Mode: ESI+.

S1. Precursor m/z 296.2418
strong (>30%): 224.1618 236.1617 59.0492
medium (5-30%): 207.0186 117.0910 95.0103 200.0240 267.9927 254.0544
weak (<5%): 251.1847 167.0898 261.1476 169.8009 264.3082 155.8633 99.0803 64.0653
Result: Best ion formula, uncertain: C14H34NO5+. The call may need more than this one scan. Observed at 13.9 min.
Peak assignments: 59.0492 C3H7O+ | 117.0910 C6H13O2+ | 251.1847 C12H27O5+ loss of C2H7N
Structure candidates for C14H30O5 [M+NH4]+, most likely first: 1-[2-[2-[2-(2-ethoxyethoxy)ethoxy]ethoxy]ethoxy]butane, CCCCOCCOCCOCCOCCOCC, p=0.26 | none of these, p=0.74

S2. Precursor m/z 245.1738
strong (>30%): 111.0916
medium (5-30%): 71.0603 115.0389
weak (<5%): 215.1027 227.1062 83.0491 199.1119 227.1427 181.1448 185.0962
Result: Low-mass fragments fit 115.0389 C5H7O3+, 111.0916 C6H11N2+, 71.0603 C3H7N2+. Observed at 14.1 min.

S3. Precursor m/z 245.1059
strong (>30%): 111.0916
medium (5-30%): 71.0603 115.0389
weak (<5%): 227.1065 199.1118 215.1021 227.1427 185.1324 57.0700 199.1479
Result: Low-mass fragments fit 111.0916 C6H11N2+, 71.0603 C3H7N2+. Observed at 14.1 min.

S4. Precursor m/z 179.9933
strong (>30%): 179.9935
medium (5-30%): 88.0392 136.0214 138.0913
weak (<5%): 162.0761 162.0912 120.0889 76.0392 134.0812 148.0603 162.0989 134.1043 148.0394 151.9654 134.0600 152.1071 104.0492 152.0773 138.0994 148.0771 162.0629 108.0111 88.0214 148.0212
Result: The ion is C8H6NS2+. This ion alone may not settle the call. Observed at 14.3 min.

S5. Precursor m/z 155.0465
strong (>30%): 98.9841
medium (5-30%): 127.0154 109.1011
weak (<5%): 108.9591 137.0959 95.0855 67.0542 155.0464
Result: [M+H]+ of C4H11O4P; best candidate, uncertain: Diethyl hydrogen phosphate, CCOP(=O)(O)OCC. The call may need more than this one scan. Observed at 14.3 min.
Peak assignments: 98.9841 H4O4P+ loss of C4H8 | 127.0154 C2H8O4P+ loss of C2H4 | 155.0464 precursor
Structure candidates for C4H11O4P [M+H]+, most likely first: Diethyl hydrogen phosphate, CCOP(=O)(O)OCC, p=0.62 | none of these, p=0.38

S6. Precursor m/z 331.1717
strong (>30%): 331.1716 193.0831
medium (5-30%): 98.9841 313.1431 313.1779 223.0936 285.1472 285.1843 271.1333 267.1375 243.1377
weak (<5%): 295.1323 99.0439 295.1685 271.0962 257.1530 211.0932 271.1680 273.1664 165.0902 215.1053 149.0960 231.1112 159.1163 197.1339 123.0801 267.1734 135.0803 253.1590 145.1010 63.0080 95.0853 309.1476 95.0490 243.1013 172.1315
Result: Low-mass fragments fit 159.1163 C12H15+, 145.1010 C11H13+, 95.0853 C7H11+. Observed at 14.3 min.

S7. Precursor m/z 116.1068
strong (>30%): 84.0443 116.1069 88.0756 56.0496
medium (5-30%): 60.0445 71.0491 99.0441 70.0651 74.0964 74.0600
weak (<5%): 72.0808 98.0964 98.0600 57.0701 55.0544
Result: The ion is C6H14NO+. Observed at 14.3 min.
Peak assignments: 56.0496 C3H6N+ loss of C3H8O | 60.0445 C2H6NO+ loss of C4H8 | 70.0651 C4H8N+ loss of C2H6O | 71.0491 C4H7O+ loss of C2H7N | 72.0808 C4H10N+ loss of C2H4O | 74.0600 C3H8NO+ loss of C3H6 | 74.0964 C4H12N+ loss of C2H2O | 88.0756 C4H10NO+ loss of C2H4 | 116.1069 precursor

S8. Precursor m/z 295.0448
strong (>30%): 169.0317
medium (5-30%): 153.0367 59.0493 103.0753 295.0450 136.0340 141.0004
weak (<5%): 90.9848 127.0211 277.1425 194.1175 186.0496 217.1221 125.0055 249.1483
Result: Best ion formula, uncertain: C14H15O3S2+. Observed at 14.4 min.
Peak assignments: 59.0493 C3H7O+ | 141.0004 C6H5O2S+ | 153.0367 C8H9OS+ | 169.0317 C8H9O2S+ | 295.0450 precursor
Structure candidates for C14H14O3S2 [M+H]+, most likely first: 2-(benzenesulfonyl)ethylsulfinylbenzene, O=S(CCS(=O)(=O)c1ccccc1)c1ccccc1, p=0.12 | O=S(CCS(=O)c1ccccc1O)c1ccccc1 (in silico), p=0.11 | none of these, p=0.77

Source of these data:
MS platform: Q Exactive HF
Study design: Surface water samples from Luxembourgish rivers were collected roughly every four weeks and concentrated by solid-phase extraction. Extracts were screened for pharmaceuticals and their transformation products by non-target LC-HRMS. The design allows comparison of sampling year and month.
Material: river surface water
Extract: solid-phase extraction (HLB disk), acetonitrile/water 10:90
Method: LC-HRMS Q Exactive HF, positive mode
Setting: river, Luxembourg monitoring
Data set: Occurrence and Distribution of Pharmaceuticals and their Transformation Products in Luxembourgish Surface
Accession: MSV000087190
